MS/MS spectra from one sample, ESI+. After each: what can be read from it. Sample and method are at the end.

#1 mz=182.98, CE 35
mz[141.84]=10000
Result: Likely inorganic or metal-containing ion. The spectrum may be mixed. Eluted at 321 s.

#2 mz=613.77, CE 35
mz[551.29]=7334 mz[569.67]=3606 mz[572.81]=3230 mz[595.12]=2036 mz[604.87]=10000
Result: Likely inorganic or metal-containing ion. Eluted at 343 s.

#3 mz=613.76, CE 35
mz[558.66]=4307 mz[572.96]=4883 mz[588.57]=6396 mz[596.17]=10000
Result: Likely inorganic or metal-containing ion. The spectrum may be mixed. Eluted at 487 s.

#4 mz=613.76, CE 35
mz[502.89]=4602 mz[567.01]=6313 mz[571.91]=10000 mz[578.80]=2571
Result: Likely inorganic or metal-containing ion. The spectrum may be mixed. Eluted at 540 s.

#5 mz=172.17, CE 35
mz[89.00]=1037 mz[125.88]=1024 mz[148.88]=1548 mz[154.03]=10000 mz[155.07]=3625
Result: Ion formula probably C10H22NO+. Eluted at 602 s.

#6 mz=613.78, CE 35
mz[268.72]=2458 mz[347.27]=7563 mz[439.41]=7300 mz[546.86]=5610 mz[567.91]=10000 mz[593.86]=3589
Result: Likely inorganic or metal-containing ion. The spectrum may be mixed. Eluted at 637 s.

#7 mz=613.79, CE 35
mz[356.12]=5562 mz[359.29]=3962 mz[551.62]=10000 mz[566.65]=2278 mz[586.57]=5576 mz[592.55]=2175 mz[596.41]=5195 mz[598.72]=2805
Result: Likely inorganic or metal-containing ion. The spectrum may be mixed. Eluted at 682 s.

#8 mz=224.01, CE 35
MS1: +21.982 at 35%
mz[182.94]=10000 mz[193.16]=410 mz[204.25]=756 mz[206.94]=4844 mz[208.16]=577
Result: Likely inorganic or metal-containing ion. Eluted at 686 s.

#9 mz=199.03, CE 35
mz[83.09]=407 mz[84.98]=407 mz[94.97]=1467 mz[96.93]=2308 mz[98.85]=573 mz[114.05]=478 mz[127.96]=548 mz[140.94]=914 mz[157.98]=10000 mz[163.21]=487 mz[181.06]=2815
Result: Likely inorganic or metal-containing ion. Eluted at 689 s.

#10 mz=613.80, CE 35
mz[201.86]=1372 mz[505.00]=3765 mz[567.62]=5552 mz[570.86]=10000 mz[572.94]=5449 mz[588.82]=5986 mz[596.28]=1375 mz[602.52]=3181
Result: Likely inorganic or metal-containing ion. The spectrum may be mixed. Eluted at 743 s.

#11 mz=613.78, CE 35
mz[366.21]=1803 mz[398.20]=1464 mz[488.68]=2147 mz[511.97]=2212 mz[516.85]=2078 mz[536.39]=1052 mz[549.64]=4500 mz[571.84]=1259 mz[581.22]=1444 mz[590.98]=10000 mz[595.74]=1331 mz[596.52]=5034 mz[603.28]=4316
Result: Likely inorganic or metal-containing ion. The spectrum may be mixed. Eluted at 748 s.

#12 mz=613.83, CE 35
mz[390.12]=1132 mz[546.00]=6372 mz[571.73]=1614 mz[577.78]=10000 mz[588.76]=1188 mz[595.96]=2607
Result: Likely inorganic or metal-containing ion. The spectrum may be mixed. Eluted at 759 s.

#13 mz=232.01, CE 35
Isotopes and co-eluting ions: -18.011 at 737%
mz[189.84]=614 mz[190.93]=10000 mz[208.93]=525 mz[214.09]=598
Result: Likely inorganic or metal-containing ion. Eluted at 812 s.

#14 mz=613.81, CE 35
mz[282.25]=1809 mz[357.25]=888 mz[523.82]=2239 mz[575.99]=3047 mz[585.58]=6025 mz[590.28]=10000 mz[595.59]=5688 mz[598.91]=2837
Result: Likely inorganic or metal-containing ion. The spectrum may be mixed. Eluted at 816 s.

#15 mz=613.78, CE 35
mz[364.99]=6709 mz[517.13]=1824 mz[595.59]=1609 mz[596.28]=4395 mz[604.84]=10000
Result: Likely inorganic or metal-containing ion. The spectrum may be mixed. Eluted at 855 s.

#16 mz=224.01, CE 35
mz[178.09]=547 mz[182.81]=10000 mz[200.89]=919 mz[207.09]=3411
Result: Likely inorganic or metal-containing ion. The spectrum may be mixed. Eluted at 868 s.

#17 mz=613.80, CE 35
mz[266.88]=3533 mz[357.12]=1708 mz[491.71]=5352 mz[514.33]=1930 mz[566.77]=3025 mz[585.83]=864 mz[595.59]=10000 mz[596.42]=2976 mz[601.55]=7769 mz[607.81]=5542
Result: Likely inorganic or metal-containing ion. The spectrum may be mixed. Eluted at 872 s.

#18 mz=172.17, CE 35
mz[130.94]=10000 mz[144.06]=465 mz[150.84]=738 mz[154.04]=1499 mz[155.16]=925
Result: Ion formula probably C10H22NO+. Eluted at 897 s.

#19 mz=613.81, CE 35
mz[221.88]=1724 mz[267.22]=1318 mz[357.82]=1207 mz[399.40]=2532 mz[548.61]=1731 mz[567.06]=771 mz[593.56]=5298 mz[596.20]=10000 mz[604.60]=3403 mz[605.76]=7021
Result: Likely inorganic or metal-containing ion. The spectrum may be mixed. Eluted at 904 s.

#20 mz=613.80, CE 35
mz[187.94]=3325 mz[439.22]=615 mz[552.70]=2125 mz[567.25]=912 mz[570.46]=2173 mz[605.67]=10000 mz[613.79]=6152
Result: Likely inorganic or metal-containing ion. The spectrum may be mixed. Eluted at 916 s.

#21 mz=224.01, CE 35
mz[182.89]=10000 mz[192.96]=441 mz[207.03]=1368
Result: Likely inorganic or metal-containing ion. Eluted at 972 s.

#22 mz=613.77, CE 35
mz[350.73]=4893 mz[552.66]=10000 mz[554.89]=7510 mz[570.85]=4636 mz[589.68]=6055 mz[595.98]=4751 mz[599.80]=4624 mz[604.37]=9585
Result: Likely inorganic or metal-containing ion. The spectrum may be mixed. Eluted at 982 s.

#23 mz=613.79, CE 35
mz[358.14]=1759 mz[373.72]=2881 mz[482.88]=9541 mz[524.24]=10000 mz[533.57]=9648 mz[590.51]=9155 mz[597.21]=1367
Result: Likely inorganic or metal-containing ion. The spectrum may be mixed. Eluted at 1020 s.

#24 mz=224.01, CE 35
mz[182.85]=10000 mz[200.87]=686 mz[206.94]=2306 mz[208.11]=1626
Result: Likely inorganic or metal-containing ion. Eluted at 1024 s.

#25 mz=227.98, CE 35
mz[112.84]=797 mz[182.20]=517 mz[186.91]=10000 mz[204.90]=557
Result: Likely inorganic or metal-containing ion. Eluted at 1041 s.

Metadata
Mass spectrometer: LTQ-FT (Thermo Fisher Scientific)
Sample metadata: a blank or control run
Title: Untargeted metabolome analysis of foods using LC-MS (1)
